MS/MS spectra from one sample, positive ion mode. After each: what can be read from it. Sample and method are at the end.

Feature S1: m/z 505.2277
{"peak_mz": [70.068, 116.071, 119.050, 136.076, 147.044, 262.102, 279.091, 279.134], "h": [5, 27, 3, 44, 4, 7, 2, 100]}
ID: Likely formula C24H32N4O8 ([M+H]+, ion C24H33N4O8+). It comes off at 1.9 min.

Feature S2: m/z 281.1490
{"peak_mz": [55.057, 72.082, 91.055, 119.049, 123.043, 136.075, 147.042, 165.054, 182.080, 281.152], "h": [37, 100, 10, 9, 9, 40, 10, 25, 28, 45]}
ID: Composition C14H21N2O4+; not identified further. This scan alone may not settle the call. It comes off at 1.9 min.

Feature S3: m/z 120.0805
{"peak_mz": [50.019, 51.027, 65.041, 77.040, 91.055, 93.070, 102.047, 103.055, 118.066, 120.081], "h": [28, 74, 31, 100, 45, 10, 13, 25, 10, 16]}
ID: Composition C8H10N+; not identified further. Possibly formed in the source. It comes off at 1.9 min.

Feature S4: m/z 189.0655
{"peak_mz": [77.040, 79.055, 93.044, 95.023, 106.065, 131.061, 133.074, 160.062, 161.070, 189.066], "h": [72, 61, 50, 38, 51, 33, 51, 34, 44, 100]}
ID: Composition C10H9N2O2+; not identified further. Possibly formed in the source. It comes off at 2.0 min.

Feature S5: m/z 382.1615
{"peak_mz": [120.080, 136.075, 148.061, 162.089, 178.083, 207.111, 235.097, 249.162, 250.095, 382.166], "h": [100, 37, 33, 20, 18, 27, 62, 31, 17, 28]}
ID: Tentatively Phe-Ser-Glu, NC(Cc1ccccc1)C(=O)NC(CO)C(=O)NC(CCC(=O)O)C(=O)O or a related isomer (C17H23N3O7, [M+H]+). Likely class: Polypeptides. It comes off at 2.1 min.
Structure candidates for C17H23N3O7 [M+H]+, most likely first: Phe-Ser-Glu, NC(Cc1ccccc1)C(=O)NC(CO)C(=O)NC(CCC(=O)O)C(=O)O 0.21 | none of these 0.79

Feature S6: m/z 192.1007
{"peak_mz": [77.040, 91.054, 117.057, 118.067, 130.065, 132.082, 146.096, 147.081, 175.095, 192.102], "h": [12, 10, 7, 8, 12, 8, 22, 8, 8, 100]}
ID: Composition C11H14NO2+; not identified further. It comes off at 2.0 min.

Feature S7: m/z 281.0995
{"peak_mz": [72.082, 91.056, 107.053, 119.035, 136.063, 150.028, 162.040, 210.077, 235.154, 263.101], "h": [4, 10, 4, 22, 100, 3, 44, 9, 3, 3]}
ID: [M+H]+ of C10H12N6O4; best candidate, uncertain: 3-hydroxy-2-(7H-purin-6-ylcarbamoylamino)butanoic acid, CC(O)C(NC(=O)Nc1ncnc2nc[nH]c12)C(=O)O. It comes off at 2.0 min.
Structure candidates for C10H12N6O4 [M+H]+, most likely first: 3-hydroxy-2-(7H-purin-6-ylcarbamoylamino)butanoic acid, CC(O)C(NC(=O)Nc1ncnc2nc[nH]c12)C(=O)O 0.60 | none of these 0.40

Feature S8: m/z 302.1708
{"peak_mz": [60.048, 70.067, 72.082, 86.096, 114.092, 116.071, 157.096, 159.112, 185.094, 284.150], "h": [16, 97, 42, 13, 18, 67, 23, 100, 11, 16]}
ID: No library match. No formula scored well. Small ions: 116.071 C5H10NO2+, 86.096 C5H12N+. It comes off at 1.9 min.

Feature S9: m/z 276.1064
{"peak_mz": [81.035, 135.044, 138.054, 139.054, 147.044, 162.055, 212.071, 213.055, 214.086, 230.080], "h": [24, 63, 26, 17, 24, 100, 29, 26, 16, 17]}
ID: Likely calcium adduct ion: CaC6H21N4O4Na+. It comes off at 1.9 min.

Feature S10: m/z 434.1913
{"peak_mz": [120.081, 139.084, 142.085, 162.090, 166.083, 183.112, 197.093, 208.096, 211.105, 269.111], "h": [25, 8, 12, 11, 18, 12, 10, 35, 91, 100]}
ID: Ion formula probably C21H28N3O7+. It comes off at 1.9 min.

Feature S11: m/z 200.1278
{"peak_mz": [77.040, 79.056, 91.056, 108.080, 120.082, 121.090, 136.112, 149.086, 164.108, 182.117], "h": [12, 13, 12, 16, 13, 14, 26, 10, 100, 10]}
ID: Ion formula probably C10H18NO3+. This spectrum alone may not be enough to confirm it. It comes off at 2.0 min.

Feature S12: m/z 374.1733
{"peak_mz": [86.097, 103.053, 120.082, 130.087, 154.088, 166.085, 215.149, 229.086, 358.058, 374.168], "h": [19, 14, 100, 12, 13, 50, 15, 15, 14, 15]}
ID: Ion formula probably C24H24NO3+. It comes off at 2.0 min.
Structure candidates for C24H23NO3 [M+H]+, most likely first: 2-(3,3-diphenylpropanoylamino)-3-phenylpropanoic acid, O=C(CC(c1ccccc1)c1ccccc1)NC(Cc1ccccc1)C(=O)O 0.34 | none of these 0.66

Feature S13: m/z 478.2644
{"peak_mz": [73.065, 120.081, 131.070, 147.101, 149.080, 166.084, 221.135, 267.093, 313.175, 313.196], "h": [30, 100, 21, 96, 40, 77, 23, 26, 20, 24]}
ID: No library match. No formula scored well. Small ions: 120.081 C8H10N+. Often a marker: 120.081 (phenylalanine immonium); isomers are possible. It comes off at 2.0 min.

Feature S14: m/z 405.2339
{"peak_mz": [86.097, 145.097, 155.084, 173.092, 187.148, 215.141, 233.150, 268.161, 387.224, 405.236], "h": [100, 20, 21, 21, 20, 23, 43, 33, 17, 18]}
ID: Ion formula probably C17H33N4O7+. It comes off at 2.1 min.

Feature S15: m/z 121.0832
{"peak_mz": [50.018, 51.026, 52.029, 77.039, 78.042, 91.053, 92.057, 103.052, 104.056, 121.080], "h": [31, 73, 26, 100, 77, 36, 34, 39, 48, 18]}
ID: Ion formula probably C8H10N+. The selected precursor is its M+1 isotope peak. It comes off at 1.9 min.

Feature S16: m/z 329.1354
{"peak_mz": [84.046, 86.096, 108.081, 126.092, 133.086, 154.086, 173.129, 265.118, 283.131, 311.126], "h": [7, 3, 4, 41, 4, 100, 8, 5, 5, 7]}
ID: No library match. Ranked ion formulas (unconfirmed): C14H21N2O7+ (82% of fragment height). Small ions: 84.046 C4H6NO+. It comes off at 2.0 min.

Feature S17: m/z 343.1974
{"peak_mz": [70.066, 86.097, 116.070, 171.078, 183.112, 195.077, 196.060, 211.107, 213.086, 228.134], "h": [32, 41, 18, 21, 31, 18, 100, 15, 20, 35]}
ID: Tentatively Leu-Asn-Pro, CC(C)CC(N)C(=O)NC(CC(N)=O)C(=O)N1CCCC1C(=O)O or a related isomer (C15H26N4O5, [M+H]+). Likely class: Polypeptides. It comes off at 2.0 min.
Structure candidates for C15H26N4O5 [M+H]+, most likely first: Leu-Asn-Pro, CC(C)CC(N)C(=O)NC(CC(N)=O)C(=O)N1CCCC1C(=O)O 0.51 | Ile-Asn-Pro, CCC(C)C(N)C(=O)NC(CC(N)=O)C(=O)N1CCCC1C(=O)O 0.08 | none of these 0.41

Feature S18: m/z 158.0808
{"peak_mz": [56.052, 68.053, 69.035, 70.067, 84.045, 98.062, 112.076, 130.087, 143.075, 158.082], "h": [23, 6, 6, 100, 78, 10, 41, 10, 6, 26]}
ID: Likely formula C7H11NO3 ([M+H]+, ion C7H12NO3+). This scan alone may not settle the call. It comes off at 2.1 min.

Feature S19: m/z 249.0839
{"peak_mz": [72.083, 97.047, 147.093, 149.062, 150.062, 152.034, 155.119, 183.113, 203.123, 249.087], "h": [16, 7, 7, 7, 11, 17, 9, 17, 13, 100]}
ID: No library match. No formula scored well. It comes off at 1.9 min.

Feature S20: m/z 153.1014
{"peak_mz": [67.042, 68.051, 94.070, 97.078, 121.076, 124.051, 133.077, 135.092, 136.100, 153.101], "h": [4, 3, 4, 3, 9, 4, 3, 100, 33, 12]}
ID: Likely formula C8H12N2O ([M+H]+, ion C8H13N2O+). It comes off at 2.1 min.

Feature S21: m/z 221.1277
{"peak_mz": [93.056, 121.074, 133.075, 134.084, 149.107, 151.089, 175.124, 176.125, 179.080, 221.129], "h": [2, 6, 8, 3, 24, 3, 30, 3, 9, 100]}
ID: Composition C12H17N2O2+; not identified further. This scan alone may not settle the call. It comes off at 2.0 min.
Structure candidates for C12H16N2O2 [M+H]+, most likely first: 4-(5,6,7,8-tetrahydro-1,8-naphthyridin-2-yl)butanoic acid, O=C(O)CCCc1ccc2c(n1)NCCC2 0.11 | none of these 0.89

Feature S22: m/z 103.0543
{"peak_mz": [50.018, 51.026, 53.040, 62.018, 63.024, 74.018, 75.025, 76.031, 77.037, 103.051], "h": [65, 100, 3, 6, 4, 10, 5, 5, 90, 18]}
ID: Composition C8H7+; not identified further. Possibly formed in the source. Much of the strong signal is not assigned to this ion. It comes off at 1.9 min.

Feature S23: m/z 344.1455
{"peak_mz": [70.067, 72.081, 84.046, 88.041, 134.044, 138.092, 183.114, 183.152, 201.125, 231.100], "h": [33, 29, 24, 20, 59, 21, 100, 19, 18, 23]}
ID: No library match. No formula scored well. Small ions: 72.081 C4H10N+. It comes off at 2.1 min.

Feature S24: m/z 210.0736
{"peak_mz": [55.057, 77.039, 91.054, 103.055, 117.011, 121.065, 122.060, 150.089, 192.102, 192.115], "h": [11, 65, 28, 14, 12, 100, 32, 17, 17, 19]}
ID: Likely formula C8H13NO4 ([M+Na]+, ion C8H13NNaO4+). Another ion of the same compound would help confirm this. It comes off at 2.0 min.

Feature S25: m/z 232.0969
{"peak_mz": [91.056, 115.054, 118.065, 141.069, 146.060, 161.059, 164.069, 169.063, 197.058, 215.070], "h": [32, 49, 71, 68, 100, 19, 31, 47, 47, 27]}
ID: Tentatively 1-(furan-2-yl)-1,2,3,4-tetrahydroisoquinoline-6,7-diol, Oc1cc2c(cc1O)C(c1ccco1)NCC2 or a related isomer (C13H13NO3, [M+H]+). Likely class: Tetrahydroisoquinolines. It comes off at 2.0 min.
Structure candidates for C13H13NO3 [M+H]+, most likely first: 1-(furan-2-yl)-1,2,3,4-tetrahydroisoquinoline-6,7-diol, Oc1cc2c(cc1O)C(c1ccco1)NCC2 0.28 | none of these 0.72

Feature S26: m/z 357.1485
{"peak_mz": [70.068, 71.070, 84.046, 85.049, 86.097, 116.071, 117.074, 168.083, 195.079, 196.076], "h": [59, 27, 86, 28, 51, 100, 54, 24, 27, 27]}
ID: Composition C15H22N3O7+; not identified further. The selected precursor is its M+1 isotope peak. It comes off at 2.1 min.

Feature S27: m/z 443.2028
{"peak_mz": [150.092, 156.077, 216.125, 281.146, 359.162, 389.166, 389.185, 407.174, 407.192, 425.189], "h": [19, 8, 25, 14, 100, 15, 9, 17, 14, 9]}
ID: Likely formula C20H30N2O9 ([M+H]+, ion C20H31N2O9+). Likely class: Carboxylic acids and derivatives. It comes off at 1.9 min.
Structure candidates for C20H30N2O9 [M+H]+, most likely first: CC(C)C(NCC1(O)OCC(O)C(O)C1O)C(=O)NC(Cc1ccc(O)cc1)C(=O)O 0.10 | CC(C)C(NCC(=O)C(O)C(O)C(O)CO)C(=O)NC(Cc1ccc(O)cc1)C(=O)O (in silico) 0.06 | none of these 0.84

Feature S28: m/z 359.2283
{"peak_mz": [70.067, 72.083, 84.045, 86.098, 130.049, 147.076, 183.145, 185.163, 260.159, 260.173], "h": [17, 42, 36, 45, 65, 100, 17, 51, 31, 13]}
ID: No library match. No formula scored well. Small ions: 147.076 C5H11N2O3+, 84.045 C4H6NO+. Often a marker: 84.045 (glutamate or glutamine fragment); isomers are possible. It comes off at 1.9 min.

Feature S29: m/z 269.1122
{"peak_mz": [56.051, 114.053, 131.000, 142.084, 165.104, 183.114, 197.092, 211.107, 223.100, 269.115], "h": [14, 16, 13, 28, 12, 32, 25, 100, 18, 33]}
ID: Ion formula probably C12H17N2O5+. It comes off at 1.9 min.

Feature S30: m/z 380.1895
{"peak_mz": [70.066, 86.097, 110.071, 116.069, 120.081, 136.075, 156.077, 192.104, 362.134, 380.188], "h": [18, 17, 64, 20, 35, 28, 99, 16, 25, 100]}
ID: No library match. No formula scored well. Small ions: 120.081 C8H10N+, 86.097 C5H12N+, 70.066 C4H8N+. Often a marker: 120.081 (phenylalanine immonium), 86.097 (leucine or isoleucine immonium), 70.066 (proline immonium); isomers are possible. It comes off at 2.0 min.

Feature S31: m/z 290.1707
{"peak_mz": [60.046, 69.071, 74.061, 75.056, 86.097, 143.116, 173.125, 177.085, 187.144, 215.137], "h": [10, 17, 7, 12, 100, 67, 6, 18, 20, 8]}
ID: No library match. No formula scored well. Small ions: 86.097 C5H12N+, 75.056 C2H7N2O+, 74.061 C3H8NO+. Often a marker: 86.097 (leucine or isoleucine immonium); isomers are possible. It comes off at 1.9 min.

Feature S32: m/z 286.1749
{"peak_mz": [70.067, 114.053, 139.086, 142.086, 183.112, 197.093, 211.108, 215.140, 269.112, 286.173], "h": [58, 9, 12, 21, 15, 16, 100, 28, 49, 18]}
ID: Ion formula probably C13H24N3O4+. It comes off at 1.9 min.

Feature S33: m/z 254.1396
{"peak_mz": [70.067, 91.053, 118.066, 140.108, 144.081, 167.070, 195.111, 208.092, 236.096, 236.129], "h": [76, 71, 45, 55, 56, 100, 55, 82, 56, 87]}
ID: Ion formula probably C13H20NO4+. This scan alone may not settle the call. It comes off at 2.1 min.

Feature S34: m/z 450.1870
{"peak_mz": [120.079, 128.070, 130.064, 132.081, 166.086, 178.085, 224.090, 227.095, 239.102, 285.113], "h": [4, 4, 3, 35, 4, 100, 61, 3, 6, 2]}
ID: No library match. Ranked ion formulas (unconfirmed): C17H34NNaO9P+ (94% of fragment height). Small ions: 132.081 C9H10N+. It comes off at 2.0 min.

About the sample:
Source given for the study: vinegar
Mass spectrometer: Agilent 5977B,  TripleTOF5600
Material: commercial vinegar
Project: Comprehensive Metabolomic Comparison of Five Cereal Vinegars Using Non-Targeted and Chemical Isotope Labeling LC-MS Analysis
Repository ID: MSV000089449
